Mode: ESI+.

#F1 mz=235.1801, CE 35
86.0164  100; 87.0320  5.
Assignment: Tentative composition C14H23N2O+. Confidence 0.67. Retention time: 44.2 min.

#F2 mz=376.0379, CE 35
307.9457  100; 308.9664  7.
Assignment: Reads as inorganic or metal-containing ion. A better scan would help confirm this. Confidence 0.77. Retention time: 44.2 min.

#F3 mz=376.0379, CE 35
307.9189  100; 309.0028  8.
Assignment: Reads as inorganic or metal-containing ion. A better scan would help confirm this. Confidence 0.78. Retention time: 44.2 min.

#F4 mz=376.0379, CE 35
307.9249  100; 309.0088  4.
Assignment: Reads as inorganic or metal-containing ion. A better scan would help confirm this. Confidence 0.78. Retention time: 44.2 min.

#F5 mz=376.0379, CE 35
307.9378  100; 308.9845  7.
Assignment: Reads as inorganic or metal-containing ion. A better scan would help confirm this. Confidence 0.78. Retention time: 44.3 min.

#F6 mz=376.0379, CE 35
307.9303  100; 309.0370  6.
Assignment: Reads as inorganic or metal-containing ion. A better scan would help confirm this. Confidence 0.78. Retention time: 44.3 min.

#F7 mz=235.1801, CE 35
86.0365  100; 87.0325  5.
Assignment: Tentative composition C14H23N2O+. Some main peaks are unassigned, so the spectrum may be mixed. Retention time: 44.3 min.

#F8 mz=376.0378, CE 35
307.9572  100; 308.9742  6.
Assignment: Reads as inorganic or metal-containing ion. A better scan would help confirm this. Confidence 0.78. Retention time: 44.3 min.

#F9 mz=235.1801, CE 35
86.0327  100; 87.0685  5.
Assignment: Tentative composition C14H23N2O+. Some main peaks are unassigned, so the spectrum may be mixed. Retention time: 44.3 min.

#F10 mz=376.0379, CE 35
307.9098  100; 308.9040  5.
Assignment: Reads as inorganic or metal-containing ion. A better scan would help confirm this. Confidence 0.78. Retention time: 44.3 min.

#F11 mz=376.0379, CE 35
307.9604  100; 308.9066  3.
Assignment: Reads as inorganic or metal-containing ion. A better scan would help confirm this. Confidence 0.78. Retention time: 44.4 min.

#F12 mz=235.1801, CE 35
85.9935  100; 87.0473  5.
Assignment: Tentative composition C14H23N2O+. Some main peaks are unassigned, so the spectrum may be mixed. Retention time: 44.4 min.

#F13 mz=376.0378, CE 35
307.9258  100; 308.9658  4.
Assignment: Reads as inorganic or metal-containing ion. A better scan would help confirm this. Confidence 0.78. Retention time: 44.4 min.

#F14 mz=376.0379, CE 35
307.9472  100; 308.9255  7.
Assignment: Reads as inorganic or metal-containing ion. A better scan would help confirm this. Confidence 0.78. Retention time: 44.4 min.

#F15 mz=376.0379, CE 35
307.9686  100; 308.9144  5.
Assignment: [M+H]+ of C15H16Cl3N3O2; a weak lead is Prochloraz, CCCN(CCOc1c(Cl)cc(Cl)cc1Cl)C(=O)n1ccnc1 or something close to it. Confidence 0.66. Retention time: 44.4 min.
Candidates for C15H16Cl3N3O2 [M+H]+, with the chance of each: Prochloraz, CCCN(CCOc1c(Cl)cc(Cl)cc1Cl)C(=O)n1ccnc1: 47%; not listed: 53%

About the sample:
Source given for the study: Cucurbita maxima
MS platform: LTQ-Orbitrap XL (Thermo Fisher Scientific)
This injection: tissue: fruit; treatment: raw; organism: Cucurbita maxima; isolate: KDRI2022_SE67_CM0001
Dataset: LC-MS analysis of boiled squash
